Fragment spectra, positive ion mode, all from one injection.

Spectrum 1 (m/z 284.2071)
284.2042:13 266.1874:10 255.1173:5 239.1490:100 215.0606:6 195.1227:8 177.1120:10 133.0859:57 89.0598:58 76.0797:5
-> Tentatively 3,6,9,12,15-Pentaoxaheptadecan-1-ol, CCOCCOCCOCCOCCOCCO (C12H26O6, [M+NH4]+). (p = 0.53). It comes off at 0.9 min.
Peak formulas, by exact mass: 284.2042 C12H30NO6+ precursor; 239.1490 C10H23O6+ (C2H7N lost); 195.1227 C8H19O5+ (C4H11NO lost); 133.0859 C6H13O3+; 89.0598 C4H9O2+
Candidates for C12H26O6 [M+NH4]+, with the chance of each: 53% 3,6,9,12,15-Pentaoxaheptadecan-1-ol, CCOCCOCCOCCOCCOCCO; 47% other

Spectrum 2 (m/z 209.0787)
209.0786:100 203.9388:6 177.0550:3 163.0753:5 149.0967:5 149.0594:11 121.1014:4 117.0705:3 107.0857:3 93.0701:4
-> Tentative composition C9H14NaO4+. This scan alone may not settle the call. (p = 0.76). It comes off at 0.7 min.
Peak formulas, by exact mass: 209.0786 C9H14NaO4+ precursor; 149.0594 C9H9O2+ (H5NaO2 lost); 117.0705 C9H9+ (H5NaO4 lost); 107.0857 C8H11+; 93.0701 C7H9+

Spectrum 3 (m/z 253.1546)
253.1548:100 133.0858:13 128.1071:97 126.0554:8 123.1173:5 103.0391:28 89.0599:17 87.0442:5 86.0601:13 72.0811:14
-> Tentative composition C13H21N2O3+. Another ion of the same compound would help confirm this. (p = 0.68). It comes off at 0.9 min.
Peak formulas, by exact mass: 253.1548 C13H21N2O3+ precursor; 128.1071 C7H14NO+; 126.0554 C6H8NO2+; 123.1173 C9H15+; 103.0391 C4H7O3+; 87.0442 C4H7O2+; 86.0601 C4H8NO+; 72.0811 C4H10N+

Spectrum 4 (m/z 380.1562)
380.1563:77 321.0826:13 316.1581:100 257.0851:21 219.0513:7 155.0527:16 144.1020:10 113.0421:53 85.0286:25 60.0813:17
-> Mass differences fit C3H9N to 321.0826. By mass alone: 144.1020 C7H14NO2+, 85.0286 C4H5O2+, 60.0813 C3H10N+. Formula candidates: C16H30NO5S2+ (score 0.12, explains 89%). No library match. It comes off at 0.9 min.

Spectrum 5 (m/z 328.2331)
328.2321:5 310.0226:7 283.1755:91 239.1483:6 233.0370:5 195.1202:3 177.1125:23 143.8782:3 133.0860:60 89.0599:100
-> Tentatively CCOCCOCCOCCOCCOCCOCCO (C14H30O7, [M+NH4]+). (p = 0.63). It comes off at 1.2 min.
Peak formulas, by exact mass: 328.2321 C14H34NO7+ precursor; 283.1755 C12H27O7+ (C2H7N lost); 239.1483 C10H23O6+ (C4H11NO lost); 177.1125 C8H17O4+; 133.0860 C6H13O3+; 89.0599 C4H9O2+
Candidates for C14H30O7 [M+NH4]+, with the chance of each: 63% CCOCCOCCOCCOCCOCCOCCO; 37% other

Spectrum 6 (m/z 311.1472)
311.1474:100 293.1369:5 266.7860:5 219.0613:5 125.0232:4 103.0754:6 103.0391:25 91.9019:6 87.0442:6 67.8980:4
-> Tentative composition C14H24NaO6+. This scan alone may not settle the call. (p = 0.83). It comes off at 1.3 min.
Peak formulas, by exact mass: 311.1474 C14H24NaO6+ precursor; 293.1369 C14H22NaO5+ (H2O lost); 125.0232 C6H5O3+; 103.0754 C5H11O2+; 103.0391 C4H7O3+; 87.0442 C4H7O2+

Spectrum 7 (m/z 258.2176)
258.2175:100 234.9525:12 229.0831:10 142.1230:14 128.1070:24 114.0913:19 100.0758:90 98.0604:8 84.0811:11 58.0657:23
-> Likely formula C13H27N3O2 ([M+H]+, ion C13H28N3O2+). (p = 0.81). It comes off at 0.8 min.
Peak formulas, by exact mass: 258.2175 C13H28N3O2+ precursor; 142.1230 C8H16NO+; 128.1070 C7H14NO+; 114.0913 C6H12NO+; 100.0758 C5H10NO+; 98.0604 C5H8NO+; 84.0811 C5H10N+; 58.0657 C3H8N+
Candidates for C13H27N3O2 [M+H]+, with the chance of each: 12% CCCC(=O)NCCCCNCCCNC(C)=O (in silico); 7% CCCC(=O)NCCCNCCCCNC(C)=O (in silico); 81% other

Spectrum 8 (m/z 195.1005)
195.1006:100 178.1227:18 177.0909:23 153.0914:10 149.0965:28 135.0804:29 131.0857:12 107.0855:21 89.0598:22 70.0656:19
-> Mass differences fit H2O to 177.0909, C2H4O2 to 135.0804. By mass alone: 153.0914 C9H13O2+, 149.0965 C10H13O+, 135.0804 C9H11O+, 131.0857 C10H11+, 107.0855 C8H11+, 89.0598 C4H9O2+, 70.0656 C4H8N+. No formula scored well. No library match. It comes off at 1.2 min.

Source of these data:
Organism: Homo sapiens
Acquired on: Q Exactive
Time: day 3
Extract: ethanol-water (9:1)
Clinical group: Staphylococcus aureus device infection
Treatment: bacteriophage therapy with antibiotics
Method: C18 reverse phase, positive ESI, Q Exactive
Material: feces swab
Title: Bacteriophage
